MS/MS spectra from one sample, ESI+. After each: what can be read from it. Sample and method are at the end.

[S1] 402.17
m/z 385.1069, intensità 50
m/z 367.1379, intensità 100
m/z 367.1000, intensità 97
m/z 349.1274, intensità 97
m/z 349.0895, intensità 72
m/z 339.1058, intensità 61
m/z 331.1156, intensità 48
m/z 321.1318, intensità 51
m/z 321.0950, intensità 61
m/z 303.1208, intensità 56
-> Likely calcium adduct ion: CaC18H33NO4Cl+. Confidence 0.59. RT = 3.4 min

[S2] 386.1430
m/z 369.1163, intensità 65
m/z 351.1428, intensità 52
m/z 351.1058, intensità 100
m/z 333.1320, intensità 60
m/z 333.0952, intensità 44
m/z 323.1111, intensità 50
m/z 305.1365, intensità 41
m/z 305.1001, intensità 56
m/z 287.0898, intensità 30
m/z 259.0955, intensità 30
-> Unassigned. RT = 3.5 min

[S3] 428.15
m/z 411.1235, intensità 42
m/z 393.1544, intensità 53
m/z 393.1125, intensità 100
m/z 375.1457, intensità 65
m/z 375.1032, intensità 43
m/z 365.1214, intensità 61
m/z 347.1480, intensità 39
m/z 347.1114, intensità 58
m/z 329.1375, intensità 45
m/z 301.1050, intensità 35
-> Unassigned. RT = 3.6 min

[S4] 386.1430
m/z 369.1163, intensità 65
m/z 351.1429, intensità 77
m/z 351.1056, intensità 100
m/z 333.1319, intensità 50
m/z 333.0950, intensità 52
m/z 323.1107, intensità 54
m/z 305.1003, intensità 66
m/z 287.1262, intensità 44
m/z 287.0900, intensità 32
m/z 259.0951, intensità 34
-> Unknown. RT = 3.4 min

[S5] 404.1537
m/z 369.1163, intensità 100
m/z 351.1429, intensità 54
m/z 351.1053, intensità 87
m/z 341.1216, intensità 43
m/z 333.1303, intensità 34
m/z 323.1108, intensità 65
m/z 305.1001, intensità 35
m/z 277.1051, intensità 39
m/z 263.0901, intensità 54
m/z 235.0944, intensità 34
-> Unknown. RT = 3.6 min

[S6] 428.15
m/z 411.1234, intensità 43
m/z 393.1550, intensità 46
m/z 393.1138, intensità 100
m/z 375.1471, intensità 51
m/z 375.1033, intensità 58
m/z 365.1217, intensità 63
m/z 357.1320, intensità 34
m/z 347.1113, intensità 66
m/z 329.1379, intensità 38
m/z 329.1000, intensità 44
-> Not annotated. RT = 3.5 min

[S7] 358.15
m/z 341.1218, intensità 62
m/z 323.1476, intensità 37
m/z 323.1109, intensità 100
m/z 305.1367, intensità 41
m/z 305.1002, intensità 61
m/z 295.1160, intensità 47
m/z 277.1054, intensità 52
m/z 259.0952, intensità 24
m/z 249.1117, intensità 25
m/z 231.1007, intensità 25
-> No confident match or formula. RT = 3.6 min

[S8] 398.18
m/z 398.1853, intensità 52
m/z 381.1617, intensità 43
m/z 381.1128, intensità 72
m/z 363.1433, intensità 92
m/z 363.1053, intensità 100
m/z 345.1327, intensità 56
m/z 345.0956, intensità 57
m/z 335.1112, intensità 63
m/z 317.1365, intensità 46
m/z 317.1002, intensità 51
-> No confident match or formula. RT = 3.5 min

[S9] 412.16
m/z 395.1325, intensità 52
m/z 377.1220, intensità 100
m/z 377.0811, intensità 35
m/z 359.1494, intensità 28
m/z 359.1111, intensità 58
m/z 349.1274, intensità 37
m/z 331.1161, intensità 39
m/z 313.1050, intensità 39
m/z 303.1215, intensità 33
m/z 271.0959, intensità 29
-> No annotation. RT = 3.5 min

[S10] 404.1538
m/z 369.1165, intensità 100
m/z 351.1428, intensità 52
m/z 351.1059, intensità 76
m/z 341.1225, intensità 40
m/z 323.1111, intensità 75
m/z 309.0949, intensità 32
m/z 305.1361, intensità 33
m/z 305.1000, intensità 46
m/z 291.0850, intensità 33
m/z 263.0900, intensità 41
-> Not annotated. RT = 3.5 min

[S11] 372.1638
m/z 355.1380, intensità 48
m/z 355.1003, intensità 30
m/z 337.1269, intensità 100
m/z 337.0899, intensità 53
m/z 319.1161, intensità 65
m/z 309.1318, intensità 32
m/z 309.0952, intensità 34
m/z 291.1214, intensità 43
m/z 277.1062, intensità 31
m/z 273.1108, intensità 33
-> No annotation. RT = 3.6 min

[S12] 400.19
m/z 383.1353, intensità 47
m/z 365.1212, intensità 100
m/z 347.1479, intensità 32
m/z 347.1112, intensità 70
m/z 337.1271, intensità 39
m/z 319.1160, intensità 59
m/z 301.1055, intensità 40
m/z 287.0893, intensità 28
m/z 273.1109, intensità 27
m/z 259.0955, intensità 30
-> Likely metal adduct ion. Confidence 0.67. RT = 3.4 min

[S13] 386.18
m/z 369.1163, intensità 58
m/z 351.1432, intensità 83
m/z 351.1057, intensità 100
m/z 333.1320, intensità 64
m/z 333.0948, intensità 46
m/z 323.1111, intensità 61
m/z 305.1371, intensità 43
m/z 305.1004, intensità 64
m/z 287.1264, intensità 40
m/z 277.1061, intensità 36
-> No confident match or formula. RT = 3.6 min

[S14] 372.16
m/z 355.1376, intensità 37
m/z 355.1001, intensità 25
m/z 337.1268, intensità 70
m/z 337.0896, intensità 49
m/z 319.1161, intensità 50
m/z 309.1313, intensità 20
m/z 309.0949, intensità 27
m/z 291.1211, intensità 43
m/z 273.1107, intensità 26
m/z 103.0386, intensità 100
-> Likely calcium adduct ion: CaC17H31NO3Cl+. Confidence 0.62. RT = 3.4 min

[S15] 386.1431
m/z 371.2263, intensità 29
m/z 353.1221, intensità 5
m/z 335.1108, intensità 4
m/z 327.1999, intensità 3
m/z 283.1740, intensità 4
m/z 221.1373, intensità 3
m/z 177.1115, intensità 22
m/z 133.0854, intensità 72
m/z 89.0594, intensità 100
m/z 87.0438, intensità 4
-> Small ions: 133.0854 C6H13O3+, 89.0594 C4H9O2+. Often a marker: 133.0854 (polyethylene glycol unit), 89.0594 (polyethylene glycol unit); isomers are possible. RT = 3.6 min

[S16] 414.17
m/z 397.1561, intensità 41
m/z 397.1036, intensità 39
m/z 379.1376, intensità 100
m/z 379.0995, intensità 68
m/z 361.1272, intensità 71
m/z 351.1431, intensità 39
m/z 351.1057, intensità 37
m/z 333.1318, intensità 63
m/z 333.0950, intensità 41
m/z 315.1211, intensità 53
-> Unknown. RT = 3.6 min

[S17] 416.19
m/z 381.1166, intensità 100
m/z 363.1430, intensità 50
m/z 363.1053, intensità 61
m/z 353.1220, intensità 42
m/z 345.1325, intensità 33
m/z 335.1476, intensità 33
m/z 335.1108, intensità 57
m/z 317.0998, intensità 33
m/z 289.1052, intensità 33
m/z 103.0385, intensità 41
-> Small ions: 103.0385 C4H7O3+. RT = 3.5 min

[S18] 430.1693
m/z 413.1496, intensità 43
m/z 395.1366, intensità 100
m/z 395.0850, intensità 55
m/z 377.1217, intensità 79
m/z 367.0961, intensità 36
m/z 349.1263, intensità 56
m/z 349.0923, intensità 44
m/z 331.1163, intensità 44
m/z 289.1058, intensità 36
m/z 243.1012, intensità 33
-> Not annotated. RT = 3.4 min

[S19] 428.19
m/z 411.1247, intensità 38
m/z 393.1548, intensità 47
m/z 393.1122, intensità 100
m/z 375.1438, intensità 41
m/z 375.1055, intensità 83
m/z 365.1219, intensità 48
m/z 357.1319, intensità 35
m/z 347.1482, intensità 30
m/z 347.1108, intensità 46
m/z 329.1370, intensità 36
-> Unknown. RT = 3.6 min

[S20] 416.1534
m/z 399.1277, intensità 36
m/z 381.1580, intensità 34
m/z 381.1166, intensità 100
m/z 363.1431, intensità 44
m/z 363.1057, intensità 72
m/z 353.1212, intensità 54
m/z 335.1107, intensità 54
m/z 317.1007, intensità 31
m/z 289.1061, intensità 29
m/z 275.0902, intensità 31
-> Not annotated. RT = 3.5 min

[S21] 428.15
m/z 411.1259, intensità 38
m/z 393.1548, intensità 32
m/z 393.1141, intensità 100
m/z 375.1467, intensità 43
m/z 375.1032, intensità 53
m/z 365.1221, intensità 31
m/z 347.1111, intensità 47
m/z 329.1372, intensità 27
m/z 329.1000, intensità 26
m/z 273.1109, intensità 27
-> No annotation. RT = 3.4 min

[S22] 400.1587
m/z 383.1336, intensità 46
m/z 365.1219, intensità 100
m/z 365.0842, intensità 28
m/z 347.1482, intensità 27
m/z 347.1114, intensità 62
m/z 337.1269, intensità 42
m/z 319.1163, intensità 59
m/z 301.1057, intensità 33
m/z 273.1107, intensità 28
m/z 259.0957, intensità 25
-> Unknown. RT = 3.5 min

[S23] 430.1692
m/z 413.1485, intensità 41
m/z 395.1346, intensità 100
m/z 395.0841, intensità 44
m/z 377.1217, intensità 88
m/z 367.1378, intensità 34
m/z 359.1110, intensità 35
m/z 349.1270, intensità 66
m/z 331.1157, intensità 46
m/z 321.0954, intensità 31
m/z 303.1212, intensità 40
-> Unknown. RT = 3.6 min

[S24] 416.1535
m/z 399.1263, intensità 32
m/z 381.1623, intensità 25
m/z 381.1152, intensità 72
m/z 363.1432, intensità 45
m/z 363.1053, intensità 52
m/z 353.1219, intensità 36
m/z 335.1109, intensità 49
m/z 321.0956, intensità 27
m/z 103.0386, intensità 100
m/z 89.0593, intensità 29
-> Small ions: 103.0386 C4H7O3+, 89.0593 C4H9O2+. Often a marker: 89.0593 (polyethylene glycol unit); isomers are possible. RT = 3.6 min

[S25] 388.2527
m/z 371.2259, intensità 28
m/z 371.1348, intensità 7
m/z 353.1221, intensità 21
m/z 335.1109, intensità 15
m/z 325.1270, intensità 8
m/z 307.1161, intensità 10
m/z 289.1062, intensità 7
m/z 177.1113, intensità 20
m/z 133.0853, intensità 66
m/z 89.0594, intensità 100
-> Small ions: 133.0853 C6H13O3+, 89.0594 C4H9O2+. Often a marker: 133.0853 (polyethylene glycol unit), 89.0594 (polyethylene glycol unit); isomers are possible. RT = 3.6 min

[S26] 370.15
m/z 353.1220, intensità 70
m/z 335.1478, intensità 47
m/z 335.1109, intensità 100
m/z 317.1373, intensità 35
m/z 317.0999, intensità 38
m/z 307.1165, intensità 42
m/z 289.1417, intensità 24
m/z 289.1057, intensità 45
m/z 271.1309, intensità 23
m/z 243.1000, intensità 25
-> No annotation. RT = 3.6 min

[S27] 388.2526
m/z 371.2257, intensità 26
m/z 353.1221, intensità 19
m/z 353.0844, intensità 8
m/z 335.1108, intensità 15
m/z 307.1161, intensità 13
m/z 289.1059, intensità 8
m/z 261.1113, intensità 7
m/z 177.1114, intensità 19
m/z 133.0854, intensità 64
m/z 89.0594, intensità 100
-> Small ions: 133.0854 C6H13O3+, 89.0594 C4H9O2+. Often a marker: 133.0854 (polyethylene glycol unit), 89.0594 (polyethylene glycol unit); isomers are possible. RT = 3.5 min

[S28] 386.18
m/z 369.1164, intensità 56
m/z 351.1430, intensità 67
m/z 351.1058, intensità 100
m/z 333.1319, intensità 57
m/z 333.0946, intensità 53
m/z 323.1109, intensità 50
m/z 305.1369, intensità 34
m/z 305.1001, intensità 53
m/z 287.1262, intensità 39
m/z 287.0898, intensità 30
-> Not annotated. RT = 3.5 min

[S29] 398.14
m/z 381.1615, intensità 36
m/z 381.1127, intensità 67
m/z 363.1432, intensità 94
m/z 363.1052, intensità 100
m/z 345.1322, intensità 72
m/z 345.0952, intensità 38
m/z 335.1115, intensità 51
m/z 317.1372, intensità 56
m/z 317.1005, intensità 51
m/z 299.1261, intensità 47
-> No confident match or formula. RT = 3.6 min

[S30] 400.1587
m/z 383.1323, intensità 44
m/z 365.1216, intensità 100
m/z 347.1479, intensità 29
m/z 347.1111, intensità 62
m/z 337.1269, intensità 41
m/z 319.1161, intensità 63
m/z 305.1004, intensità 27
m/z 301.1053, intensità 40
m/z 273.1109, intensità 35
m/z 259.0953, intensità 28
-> No annotation. RT = 3.6 min

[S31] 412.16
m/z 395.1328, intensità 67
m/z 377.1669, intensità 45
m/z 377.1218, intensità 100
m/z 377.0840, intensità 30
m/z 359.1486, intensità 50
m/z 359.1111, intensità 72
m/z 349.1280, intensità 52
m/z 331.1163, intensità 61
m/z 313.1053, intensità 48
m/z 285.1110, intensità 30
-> Unknown. RT = 3.6 min

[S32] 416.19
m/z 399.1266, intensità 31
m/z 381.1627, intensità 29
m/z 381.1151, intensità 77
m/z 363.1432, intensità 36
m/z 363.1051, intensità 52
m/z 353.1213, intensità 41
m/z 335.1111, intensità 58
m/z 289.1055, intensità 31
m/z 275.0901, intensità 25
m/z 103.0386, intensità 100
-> Small ions: 103.0386 C4H7O3+. RT = 3.6 min

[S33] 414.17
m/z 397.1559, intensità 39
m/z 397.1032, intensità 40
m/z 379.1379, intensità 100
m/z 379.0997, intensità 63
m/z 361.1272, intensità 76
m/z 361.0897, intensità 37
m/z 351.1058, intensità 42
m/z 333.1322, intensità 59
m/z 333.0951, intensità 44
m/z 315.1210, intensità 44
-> Unassigned. RT = 3.5 min

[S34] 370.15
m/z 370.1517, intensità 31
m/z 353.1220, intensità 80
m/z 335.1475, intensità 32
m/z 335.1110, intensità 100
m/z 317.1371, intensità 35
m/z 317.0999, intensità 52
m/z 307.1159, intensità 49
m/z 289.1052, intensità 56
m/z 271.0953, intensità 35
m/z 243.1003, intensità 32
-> Unassigned. RT = 3.4 min

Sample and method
Source given for the study: environmental samples
Acquired on: Q Exactive
Material: soil dissolved organic matter
Setting: Amazon rain-forest soil
Extract: solid phase extraction (PPL), methanol
Method: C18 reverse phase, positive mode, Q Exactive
Data set: Soil DOM
Repository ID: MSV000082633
